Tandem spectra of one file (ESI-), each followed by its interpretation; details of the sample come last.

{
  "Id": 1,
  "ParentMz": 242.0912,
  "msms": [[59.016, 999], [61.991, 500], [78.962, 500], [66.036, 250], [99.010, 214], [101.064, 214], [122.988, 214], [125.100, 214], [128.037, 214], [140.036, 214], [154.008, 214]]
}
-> Low-mass fragments fit 66.036 C4H4N-, 59.016 C2H3O2-. Observed at 7.7 min.

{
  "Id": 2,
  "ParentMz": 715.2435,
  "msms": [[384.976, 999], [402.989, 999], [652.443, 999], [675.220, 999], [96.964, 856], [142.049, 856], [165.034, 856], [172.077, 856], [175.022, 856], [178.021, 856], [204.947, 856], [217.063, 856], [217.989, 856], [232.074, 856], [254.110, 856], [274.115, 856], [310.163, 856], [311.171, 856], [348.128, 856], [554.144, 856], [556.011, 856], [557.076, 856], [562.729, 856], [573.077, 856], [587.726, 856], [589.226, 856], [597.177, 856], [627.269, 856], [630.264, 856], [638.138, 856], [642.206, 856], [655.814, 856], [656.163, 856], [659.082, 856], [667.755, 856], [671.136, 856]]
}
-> Ion formula probably C32H43O18-. Observed at 7.8 min.

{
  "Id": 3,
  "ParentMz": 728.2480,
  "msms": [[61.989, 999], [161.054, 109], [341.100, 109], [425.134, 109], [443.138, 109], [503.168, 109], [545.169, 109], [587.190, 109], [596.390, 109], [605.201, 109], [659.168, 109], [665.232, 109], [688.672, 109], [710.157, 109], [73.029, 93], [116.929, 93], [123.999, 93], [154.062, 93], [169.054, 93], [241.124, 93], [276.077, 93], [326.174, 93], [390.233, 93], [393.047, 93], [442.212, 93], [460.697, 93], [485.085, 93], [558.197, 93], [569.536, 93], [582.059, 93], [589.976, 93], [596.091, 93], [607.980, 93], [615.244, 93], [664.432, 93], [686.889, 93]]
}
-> Ranked ion formulas (unconfirmed): C29H47NO18P-, score 0.25. Low-mass fragments fit 73.029 C3H5O2-. Observed at 7.8 min.

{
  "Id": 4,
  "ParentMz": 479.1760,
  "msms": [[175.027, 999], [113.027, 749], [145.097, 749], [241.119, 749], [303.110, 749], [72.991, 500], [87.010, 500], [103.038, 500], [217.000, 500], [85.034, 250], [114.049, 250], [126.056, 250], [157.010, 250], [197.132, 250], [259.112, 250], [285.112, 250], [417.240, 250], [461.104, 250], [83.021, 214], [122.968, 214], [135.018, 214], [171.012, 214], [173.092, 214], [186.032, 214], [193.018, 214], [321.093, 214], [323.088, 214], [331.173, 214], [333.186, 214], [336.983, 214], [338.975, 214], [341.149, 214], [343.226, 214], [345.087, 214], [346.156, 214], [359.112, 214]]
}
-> Low-mass fragments fit 113.027 C5H5O3-, 87.010 C3H3O3-. Observed at 7.9 min.

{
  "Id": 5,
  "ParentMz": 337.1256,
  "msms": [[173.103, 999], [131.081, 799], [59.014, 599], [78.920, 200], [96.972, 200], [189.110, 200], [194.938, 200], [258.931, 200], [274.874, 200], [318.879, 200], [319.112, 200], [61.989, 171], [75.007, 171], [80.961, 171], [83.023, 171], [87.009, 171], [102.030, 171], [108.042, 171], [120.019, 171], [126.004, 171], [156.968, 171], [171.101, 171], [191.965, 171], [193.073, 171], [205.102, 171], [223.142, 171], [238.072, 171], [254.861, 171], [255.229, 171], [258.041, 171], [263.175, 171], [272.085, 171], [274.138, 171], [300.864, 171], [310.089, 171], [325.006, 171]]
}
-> Low-mass fragments fit 87.009 C3H3O3-, 59.014 C2H3O2-. Observed at 8.0 min.

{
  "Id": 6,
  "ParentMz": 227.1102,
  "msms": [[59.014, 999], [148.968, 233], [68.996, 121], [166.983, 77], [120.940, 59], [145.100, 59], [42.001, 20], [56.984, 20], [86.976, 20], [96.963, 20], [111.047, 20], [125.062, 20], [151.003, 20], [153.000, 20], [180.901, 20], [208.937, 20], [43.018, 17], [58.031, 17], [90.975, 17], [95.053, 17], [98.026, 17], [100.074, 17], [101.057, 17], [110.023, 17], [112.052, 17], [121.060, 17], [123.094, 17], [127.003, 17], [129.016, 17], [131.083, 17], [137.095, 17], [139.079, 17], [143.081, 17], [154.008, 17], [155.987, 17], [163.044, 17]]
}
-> Ranked ion formulas (unconfirmed): C12H19O2S-, score 0.12. Low-mass fragments fit 59.014 C2H3O2-. Observed at 8.2 min.

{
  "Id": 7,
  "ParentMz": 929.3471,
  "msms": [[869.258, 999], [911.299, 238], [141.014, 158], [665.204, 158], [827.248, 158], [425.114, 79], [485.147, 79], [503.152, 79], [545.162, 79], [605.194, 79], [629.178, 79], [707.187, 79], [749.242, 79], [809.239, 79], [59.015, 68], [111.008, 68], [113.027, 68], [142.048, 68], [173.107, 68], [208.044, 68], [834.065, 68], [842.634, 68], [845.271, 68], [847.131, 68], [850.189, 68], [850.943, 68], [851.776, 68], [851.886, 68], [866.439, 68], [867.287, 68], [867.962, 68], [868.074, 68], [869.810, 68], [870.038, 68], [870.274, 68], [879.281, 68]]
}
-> Low-mass fragments fit 113.027 C5H5O3-, 59.015 C2H3O2-. Observed at 8.3 min.

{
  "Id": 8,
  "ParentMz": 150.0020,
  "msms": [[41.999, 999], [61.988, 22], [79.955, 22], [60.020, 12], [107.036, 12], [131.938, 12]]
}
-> Ranked ion formulas (unconfirmed): C7H4NOS-, score 0.58. Top candidate: [M-H]- of C7H5NOS. Observed at 9.5 min.

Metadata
Organism: Haliotis discus hannai
MS platform: ABI Sciex 5600 TripleTOF
Preparation in this study: Hepatopancreas of three pooled abalones ground in liquid nitrogen, extracted with methanol:acetonitrile:water 2:2:1, dried and reconstituted; HILIC UHPLC (BEH Amide) on TripleTOF 6600, positive and negative mode.
This injection: method: negative ion mode, HILIC; acclimation: 30 °C for 62 days; material: hepatopancreas; treatment: 31 °C acute heat for 3 hours; chromatography: HILIC; Acquity UPLC BEH Amide (100 x 2.1mm, 1.7µm)
Project: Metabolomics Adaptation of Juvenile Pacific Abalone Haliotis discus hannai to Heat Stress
